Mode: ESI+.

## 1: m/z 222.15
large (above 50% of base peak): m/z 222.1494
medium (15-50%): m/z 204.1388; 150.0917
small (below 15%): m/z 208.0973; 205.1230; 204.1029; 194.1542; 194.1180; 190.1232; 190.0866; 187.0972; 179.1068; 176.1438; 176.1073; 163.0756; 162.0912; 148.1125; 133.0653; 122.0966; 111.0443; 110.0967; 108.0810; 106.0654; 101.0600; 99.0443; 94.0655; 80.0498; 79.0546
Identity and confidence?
Small ions: 162.0912 C10H12NO+, 150.0917 C9H12NO+, 148.1125 C10H14N+, 122.0966 C8H12N+, 111.0443 C6H7O2+, 110.0967 C7H12N+, 108.0810 C7H10N+, 106.0654 C7H8N+, 101.0600 C5H9O2+, 99.0443 C5H7O2+, 94.0655 C6H8N+, 80.0498 C5H6N+, 79.0546 C6H7+. tR 3.6 min.

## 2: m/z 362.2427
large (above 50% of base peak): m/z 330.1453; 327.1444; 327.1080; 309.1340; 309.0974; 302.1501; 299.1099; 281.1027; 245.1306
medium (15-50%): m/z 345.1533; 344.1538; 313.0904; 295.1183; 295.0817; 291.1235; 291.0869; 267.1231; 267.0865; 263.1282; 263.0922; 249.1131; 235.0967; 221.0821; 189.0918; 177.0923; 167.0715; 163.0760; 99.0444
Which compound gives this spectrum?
Small ions: 99.0444 C5H7O2+. tR 3.7 min.

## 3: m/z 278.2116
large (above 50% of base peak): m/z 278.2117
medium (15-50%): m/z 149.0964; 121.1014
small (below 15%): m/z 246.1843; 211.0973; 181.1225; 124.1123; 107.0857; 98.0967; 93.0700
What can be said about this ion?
Small ions: 149.0964 C10H13O+, 124.1123 C8H14N+, 121.1014 C9H13+, 107.0857 C8H11+, 98.0967 C6H12N+. tR 5.2 min.

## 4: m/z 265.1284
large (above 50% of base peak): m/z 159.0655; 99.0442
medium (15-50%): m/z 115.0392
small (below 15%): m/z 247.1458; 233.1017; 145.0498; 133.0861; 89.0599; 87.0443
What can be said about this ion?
Small ions: 159.0655 C7H11O4+, 145.0498 C6H9O4+, 133.0861 C6H13O3+, 115.0392 C5H7O3+, 99.0442 C5H7O2+, 89.0599 C4H9O2+, 87.0443 C4H7O2+. tR 3.8 min.

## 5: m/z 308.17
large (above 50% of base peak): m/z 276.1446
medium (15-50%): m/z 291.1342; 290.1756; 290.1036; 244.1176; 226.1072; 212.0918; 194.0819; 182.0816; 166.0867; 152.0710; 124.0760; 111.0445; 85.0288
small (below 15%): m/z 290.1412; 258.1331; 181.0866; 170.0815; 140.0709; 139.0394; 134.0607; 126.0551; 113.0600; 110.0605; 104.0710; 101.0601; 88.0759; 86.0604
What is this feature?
Small ions: 166.0867 C9H12NO2+, 152.0710 C8H10NO2+, 140.0709 C7H10NO2+, 126.0551 C6H8NO2+, 124.0760 C7H10NO+, 113.0600 C6H9O2+, 111.0445 C6H7O2+, 110.0605 C6H8NO+, 104.0710 C4H10NO2+, 101.0601 C5H9O2+, 88.0759 C4H10NO+, 86.0604 C4H8NO+, 85.0288 C4H5O2+. tR 3.1 min.

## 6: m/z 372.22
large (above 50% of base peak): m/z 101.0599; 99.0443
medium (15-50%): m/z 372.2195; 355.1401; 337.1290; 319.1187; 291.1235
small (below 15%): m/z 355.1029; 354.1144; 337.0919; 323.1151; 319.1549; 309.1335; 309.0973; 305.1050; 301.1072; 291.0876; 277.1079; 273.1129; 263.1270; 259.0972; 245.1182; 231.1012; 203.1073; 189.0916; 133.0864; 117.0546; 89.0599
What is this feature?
Small ions: 133.0864 C6H13O3+, 117.0546 C5H9O3+, 101.0599 C5H9O2+, 99.0443 C5H7O2+, 89.0599 C4H9O2+. tR 3.7 min.

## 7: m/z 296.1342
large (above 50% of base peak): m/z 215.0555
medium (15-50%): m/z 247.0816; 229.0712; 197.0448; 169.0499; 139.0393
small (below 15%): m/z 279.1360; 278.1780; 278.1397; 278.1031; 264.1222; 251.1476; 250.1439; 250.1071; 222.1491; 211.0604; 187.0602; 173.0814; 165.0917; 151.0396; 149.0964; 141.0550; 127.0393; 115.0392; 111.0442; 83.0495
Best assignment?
Unassigned. tR 3.2 min.

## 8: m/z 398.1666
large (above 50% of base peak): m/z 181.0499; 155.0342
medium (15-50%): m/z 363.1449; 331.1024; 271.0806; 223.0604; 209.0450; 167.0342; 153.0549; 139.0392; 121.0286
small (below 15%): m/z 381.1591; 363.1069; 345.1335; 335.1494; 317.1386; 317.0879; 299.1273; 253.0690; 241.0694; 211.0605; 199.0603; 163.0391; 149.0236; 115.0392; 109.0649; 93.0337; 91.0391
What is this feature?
Small ions: 155.0342 C7H7O4+, 153.0549 C8H9O3+, 139.0392 C7H7O3+, 115.0392 C5H7O3+, 109.0649 C7H9O+, 93.0337 C6H5O+, 91.0391 C3H7O3+. tR 4.3 min.

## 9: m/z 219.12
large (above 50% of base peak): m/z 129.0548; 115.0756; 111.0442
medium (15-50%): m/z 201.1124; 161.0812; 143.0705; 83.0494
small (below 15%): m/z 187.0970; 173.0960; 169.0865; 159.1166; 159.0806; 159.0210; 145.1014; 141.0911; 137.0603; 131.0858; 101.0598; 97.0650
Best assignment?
Small ions: 161.0812 C7H13O4+, 143.0705 C7H11O3+. tR 5.1 min.

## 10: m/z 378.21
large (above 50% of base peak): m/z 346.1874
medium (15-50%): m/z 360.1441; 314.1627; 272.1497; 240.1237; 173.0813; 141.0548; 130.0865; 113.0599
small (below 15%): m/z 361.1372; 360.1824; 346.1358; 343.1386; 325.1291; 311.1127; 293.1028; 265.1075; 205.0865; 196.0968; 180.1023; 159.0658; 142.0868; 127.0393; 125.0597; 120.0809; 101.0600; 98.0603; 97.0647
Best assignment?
Small ions: 173.0813 C8H13O4+, 159.0658 C7H11O4+, 142.0868 C7H12NO2+, 141.0548 C7H9O3+, 130.0865 C6H12NO2+, 127.0393 C6H7O3+, 125.0597 C7H9O2+, 120.0809 C8H10N+, 113.0599 C6H9O2+, 101.0600 C5H9O2+, 98.0603 C5H8NO+, 97.0647 C6H9O+. tR 4.1 min.

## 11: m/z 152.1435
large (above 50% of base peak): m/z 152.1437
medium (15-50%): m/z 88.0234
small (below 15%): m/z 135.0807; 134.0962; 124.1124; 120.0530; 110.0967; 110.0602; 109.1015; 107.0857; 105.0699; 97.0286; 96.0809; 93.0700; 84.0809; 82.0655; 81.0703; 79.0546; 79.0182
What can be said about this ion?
Small ions: 124.1124 C8H14N+, 110.0967 C7H12N+, 109.1015 C8H13+, 107.0857 C8H11+, 96.0809 C6H10N+, 93.0700 C7H9+, 82.0655 C5H8N+, 81.0703 C6H9+, 79.0546 C6H7+. tR 5.2 min.

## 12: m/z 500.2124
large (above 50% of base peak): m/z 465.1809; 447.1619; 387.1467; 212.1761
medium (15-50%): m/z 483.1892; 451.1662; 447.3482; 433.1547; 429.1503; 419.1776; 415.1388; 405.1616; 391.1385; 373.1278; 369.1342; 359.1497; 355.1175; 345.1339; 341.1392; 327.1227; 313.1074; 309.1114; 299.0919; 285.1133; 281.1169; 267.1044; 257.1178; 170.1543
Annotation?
Small ions: 170.1543 C10H20NO+. tR 5.5 min.

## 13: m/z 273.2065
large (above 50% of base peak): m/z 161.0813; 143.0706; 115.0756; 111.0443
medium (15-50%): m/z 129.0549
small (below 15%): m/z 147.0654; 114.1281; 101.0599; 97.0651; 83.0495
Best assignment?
Small ions: 161.0813 C7H13O4+, 147.0654 C6H11O4+, 143.0706 C7H11O3+, 129.0549 C6H9O3+, 115.0756 C6H11O2+, 114.1281 C7H16N+, 101.0599 C5H9O2+, 97.0651 C6H9O+, 83.0495 C5H7O+. tR 3.4 min.

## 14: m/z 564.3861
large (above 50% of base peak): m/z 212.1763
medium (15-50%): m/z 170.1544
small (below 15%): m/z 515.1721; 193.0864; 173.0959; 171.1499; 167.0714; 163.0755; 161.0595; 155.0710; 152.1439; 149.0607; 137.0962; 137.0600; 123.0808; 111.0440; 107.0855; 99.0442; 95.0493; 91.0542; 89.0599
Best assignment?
Small ions: 170.1544 C10H20NO+, 152.1439 C10H18N+, 111.0440 C6H7O2+. tR 5.5 min.

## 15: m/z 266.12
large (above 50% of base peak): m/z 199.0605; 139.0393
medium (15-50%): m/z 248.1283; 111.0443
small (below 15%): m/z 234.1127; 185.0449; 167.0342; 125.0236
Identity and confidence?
Small ions: 111.0443 C6H7O2+. tR 3.4 min.

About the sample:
Source given for the study: environmental samples
MS platform: Q Exactive
Preparation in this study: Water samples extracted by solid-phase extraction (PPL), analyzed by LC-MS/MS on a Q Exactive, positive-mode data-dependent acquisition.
Extract: solid-phase extraction (PPL)
Setting: coral reef, Moorea
Material: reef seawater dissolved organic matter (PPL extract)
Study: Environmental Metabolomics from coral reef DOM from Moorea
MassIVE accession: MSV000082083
